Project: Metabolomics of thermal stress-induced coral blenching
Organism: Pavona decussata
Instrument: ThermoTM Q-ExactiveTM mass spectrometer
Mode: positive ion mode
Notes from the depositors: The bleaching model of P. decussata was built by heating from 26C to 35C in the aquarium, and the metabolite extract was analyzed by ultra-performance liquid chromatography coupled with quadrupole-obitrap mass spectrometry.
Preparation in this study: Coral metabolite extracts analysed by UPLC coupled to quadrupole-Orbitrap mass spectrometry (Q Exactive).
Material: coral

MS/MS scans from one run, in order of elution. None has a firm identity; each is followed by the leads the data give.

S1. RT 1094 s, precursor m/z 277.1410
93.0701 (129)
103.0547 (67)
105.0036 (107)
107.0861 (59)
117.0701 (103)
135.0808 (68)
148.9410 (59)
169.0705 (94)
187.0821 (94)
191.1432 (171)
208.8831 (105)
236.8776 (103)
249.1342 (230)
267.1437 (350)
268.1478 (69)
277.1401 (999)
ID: Ion formula C14H22NaO4+; adduct and structure open. Another ion of the same compound would help confirm this.

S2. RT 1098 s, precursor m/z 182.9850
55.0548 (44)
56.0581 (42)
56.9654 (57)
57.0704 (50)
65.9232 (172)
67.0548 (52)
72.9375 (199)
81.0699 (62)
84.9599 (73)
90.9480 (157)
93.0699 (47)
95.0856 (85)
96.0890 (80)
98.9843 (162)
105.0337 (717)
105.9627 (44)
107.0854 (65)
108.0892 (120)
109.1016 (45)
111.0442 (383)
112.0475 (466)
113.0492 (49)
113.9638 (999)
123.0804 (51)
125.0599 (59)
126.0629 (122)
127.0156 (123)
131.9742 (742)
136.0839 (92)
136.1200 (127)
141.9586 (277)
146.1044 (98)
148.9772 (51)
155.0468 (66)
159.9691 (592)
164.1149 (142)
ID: Reads as inorganic or metal-containing ion. A better scan would help confirm this. (p = 0.78)

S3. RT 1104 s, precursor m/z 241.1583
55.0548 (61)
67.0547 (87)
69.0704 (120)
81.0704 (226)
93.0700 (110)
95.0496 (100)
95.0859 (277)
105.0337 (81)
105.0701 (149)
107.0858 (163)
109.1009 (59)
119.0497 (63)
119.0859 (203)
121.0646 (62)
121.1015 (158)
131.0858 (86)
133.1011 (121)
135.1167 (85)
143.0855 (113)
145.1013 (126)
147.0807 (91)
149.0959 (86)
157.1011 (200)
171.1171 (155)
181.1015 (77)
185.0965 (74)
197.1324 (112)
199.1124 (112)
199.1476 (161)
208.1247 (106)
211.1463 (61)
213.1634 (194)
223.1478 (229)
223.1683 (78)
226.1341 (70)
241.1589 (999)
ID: Tentative composition C17H21O+. A better scan would help confirm this. (p = 0.79).
Assigned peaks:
- m/z 55.0548 C4H7+
- m/z 67.0547 C5H7+
- m/z 69.0704 C5H9+
- m/z 81.0704 C6H9+
- m/z 93.0700 C7H9+
- m/z 95.0496 C6H7O+
- m/z 95.0859 C7H11+
- m/z 105.0337 C7H5O+
- m/z 105.0701 C8H9+
- m/z 107.0858 C8H11+
- m/z 109.1009 C8H13+
- m/z 119.0497 C8H7O+
- m/z 119.0859 C9H11+
- m/z 121.0646 C8H9O+
- m/z 121.1015 C9H13+
- m/z 131.0858 C10H11+
- m/z 133.1011 C10H13+
- m/z 135.1167 C10H15+
- m/z 143.0855 C11H11+ loss of C6H10O
- m/z 145.1013 C11H13+ loss of C6H8O
- m/z 147.0807 C10H11O+ loss of C7H10
- m/z 149.0959 C10H13O+ loss of C7H8
- m/z 157.1011 C12H13+ loss of C5H8O
- m/z 171.1171 C13H15+ loss of C4H6O
- m/z 181.1015 C14H13+ loss of C3H8O
- m/z 185.0965 C13H13O+ loss of C4H8
- m/z 197.1324 C15H17+ loss of C2H4O
- m/z 199.1124 C14H15O+ loss of C3H6
- m/z 199.1476 C15H19+ loss of C2H2O
- m/z 208.1247 C16H16+•
- m/z 213.1634 C16H21+ loss of CO
- m/z 223.1478 C17H19+ loss of H2O
- m/z 241.1589 C17H21O+ precursor

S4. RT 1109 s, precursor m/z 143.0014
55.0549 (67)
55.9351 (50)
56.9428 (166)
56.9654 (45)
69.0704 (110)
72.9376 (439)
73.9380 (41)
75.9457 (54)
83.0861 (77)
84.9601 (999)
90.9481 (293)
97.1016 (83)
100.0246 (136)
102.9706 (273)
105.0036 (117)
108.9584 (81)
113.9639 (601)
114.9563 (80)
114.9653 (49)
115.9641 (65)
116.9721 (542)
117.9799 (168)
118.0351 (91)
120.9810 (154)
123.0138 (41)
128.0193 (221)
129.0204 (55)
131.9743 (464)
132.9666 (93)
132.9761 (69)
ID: Reads as inorganic or metal-containing ion. (p = 0.80)

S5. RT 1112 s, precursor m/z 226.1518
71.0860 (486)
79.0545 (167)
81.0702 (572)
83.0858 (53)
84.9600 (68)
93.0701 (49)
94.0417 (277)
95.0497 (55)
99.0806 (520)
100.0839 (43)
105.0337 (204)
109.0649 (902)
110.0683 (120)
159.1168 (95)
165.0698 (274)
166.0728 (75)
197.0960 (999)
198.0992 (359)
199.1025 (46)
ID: Low-mass fragments fit 99.0806 C6H11O+, 83.0858 C6H11+, 71.0860 C5H11+.

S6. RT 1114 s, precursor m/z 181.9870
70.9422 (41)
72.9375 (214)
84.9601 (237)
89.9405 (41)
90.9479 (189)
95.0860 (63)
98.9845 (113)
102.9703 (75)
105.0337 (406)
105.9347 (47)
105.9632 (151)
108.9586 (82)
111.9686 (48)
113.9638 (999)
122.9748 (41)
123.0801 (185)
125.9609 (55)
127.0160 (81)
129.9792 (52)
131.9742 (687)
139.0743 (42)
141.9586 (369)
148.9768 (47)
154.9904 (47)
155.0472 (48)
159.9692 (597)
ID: Reads as inorganic or metal-containing ion. (p = 0.80)

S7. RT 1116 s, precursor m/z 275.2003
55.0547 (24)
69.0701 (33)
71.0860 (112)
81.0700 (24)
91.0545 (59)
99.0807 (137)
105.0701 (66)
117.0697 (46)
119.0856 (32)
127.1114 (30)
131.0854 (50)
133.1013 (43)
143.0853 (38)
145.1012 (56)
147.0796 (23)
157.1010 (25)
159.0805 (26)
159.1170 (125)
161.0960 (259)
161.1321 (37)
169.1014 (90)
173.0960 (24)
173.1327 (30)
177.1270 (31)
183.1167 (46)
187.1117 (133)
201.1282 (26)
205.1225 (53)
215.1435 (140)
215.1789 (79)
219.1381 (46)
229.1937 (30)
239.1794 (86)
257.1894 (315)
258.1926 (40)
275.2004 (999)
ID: Ion formula C18H27O2+; adduct and structure open. (p = 1.00).
Assigned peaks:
- m/z 55.0547 C4H7+
- m/z 69.0701 C5H9+
- m/z 71.0860 C5H11+
- m/z 81.0700 C6H9+
- m/z 91.0545 C7H7+
- m/z 99.0807 C6H11O+
- m/z 105.0701 C8H9+
- m/z 117.0697 C9H9+
- m/z 119.0856 C9H11+
- m/z 127.1114 C8H15O+
- m/z 131.0854 C10H11+
- m/z 133.1013 C10H13+
- m/z 143.0853 C11H11+
- m/z 145.1012 C11H13+
- m/z 157.1010 C12H13+
- m/z 159.0805 C11H11O+
- m/z 159.1170 C12H15+
- m/z 161.0960 C11H13O+
- m/z 161.1321 C12H17+
- m/z 173.0960 C12H13O+
- m/z 173.1327 C13H17+
- m/z 177.1270 C12H17O+ loss of C6H10O
- m/z 187.1117 C13H15O+ loss of C5H12O
- m/z 201.1282 C14H17O+ loss of C4H10O
- m/z 205.1225 C13H17O2+ loss of C5H10
- m/z 215.1435 C15H19O+ loss of C3H8O
- m/z 215.1789 C16H23+ loss of C2H4O2
- m/z 219.1381 C14H19O2+ loss of C4H8
- m/z 239.1794 C18H23+ loss of 2 H2O
- m/z 275.2004 C18H27O2+ precursor

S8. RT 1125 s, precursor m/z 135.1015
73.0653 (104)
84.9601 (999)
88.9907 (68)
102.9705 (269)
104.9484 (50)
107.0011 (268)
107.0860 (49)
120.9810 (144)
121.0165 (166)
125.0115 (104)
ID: Ion formula C6H15O3+; adduct and structure open. Much of the strong signal is not assigned to this ion.

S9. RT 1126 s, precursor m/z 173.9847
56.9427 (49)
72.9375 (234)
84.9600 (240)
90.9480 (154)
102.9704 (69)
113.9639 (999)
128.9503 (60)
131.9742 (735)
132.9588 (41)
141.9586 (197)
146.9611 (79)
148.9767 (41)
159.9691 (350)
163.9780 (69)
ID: Reads as inorganic or metal-containing ion. (p = 0.80)

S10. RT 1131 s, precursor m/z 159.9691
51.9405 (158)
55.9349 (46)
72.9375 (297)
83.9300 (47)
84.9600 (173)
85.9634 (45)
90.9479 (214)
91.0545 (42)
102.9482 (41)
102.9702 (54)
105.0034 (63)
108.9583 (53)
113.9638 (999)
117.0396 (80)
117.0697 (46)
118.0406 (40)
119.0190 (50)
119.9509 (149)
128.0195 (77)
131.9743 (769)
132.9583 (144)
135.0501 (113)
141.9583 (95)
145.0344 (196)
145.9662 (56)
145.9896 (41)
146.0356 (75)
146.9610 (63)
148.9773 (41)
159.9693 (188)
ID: Reads as inorganic or metal-containing ion. (p = 0.80)

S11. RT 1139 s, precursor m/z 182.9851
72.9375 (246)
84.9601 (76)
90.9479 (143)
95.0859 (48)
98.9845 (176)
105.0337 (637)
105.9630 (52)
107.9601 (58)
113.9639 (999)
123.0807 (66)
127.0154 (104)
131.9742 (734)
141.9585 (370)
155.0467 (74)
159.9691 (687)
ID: Reads as inorganic or metal-containing ion. (p = 0.80)

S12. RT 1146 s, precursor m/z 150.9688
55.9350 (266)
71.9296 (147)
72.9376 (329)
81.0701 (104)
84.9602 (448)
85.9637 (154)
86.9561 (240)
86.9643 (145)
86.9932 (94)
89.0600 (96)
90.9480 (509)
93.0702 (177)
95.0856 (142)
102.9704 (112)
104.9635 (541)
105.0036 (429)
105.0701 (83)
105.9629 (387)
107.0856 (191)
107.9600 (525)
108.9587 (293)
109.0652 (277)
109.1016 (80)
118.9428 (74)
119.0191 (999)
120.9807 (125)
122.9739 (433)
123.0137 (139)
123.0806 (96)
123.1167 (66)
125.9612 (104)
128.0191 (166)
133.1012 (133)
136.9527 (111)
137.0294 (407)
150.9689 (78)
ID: Neutral losses: CO to 122.9739, C2H2O to 108.9587, CH2O2 to 104.9635, C2H4O2 to 90.9480.

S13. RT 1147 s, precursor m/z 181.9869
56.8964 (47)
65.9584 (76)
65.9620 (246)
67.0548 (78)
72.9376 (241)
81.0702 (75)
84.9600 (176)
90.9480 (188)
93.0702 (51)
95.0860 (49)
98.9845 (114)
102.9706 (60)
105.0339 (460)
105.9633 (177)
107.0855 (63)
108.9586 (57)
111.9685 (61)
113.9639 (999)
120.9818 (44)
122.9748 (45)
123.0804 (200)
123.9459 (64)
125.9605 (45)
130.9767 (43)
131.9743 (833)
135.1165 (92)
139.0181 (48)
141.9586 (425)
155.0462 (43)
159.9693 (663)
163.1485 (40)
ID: Reads as iron adduct ion (FeC3H10O5+). (p = 0.90)

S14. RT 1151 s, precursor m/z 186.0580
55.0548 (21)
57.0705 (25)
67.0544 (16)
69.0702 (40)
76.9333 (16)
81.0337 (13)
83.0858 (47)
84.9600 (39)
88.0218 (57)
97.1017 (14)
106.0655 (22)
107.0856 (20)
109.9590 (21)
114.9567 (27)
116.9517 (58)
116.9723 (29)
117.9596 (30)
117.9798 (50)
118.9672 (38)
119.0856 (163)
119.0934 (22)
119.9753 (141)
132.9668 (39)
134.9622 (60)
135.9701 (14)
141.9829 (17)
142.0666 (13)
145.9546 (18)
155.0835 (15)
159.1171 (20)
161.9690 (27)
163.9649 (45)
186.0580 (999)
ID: Reads as inorganic or metal-containing ion. (p = 0.80)

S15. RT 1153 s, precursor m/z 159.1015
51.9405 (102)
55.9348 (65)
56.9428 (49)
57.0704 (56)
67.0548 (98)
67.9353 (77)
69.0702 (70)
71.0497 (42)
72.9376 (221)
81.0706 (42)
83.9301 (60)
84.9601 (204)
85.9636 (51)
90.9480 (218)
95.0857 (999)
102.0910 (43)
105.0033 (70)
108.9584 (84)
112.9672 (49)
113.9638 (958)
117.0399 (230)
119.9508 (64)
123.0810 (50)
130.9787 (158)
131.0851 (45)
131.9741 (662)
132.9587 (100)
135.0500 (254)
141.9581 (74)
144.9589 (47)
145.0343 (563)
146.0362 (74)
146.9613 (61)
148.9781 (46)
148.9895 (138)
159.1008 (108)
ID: Ion formula C8H15O3+; adduct and structure open. Much of the strong signal is not assigned to this ion.

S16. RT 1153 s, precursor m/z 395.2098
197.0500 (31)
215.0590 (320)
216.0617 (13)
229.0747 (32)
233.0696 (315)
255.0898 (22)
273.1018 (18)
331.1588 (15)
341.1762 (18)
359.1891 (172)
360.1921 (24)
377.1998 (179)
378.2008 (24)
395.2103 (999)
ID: Neutral losses: H2O to 377.1998, 2 H2O to 359.1891. Ranked ion formulas (unconfirmed): C20H32N2O4P+ (72% of fragment height); C21H32ClN2O3+ (72% of fragment height).
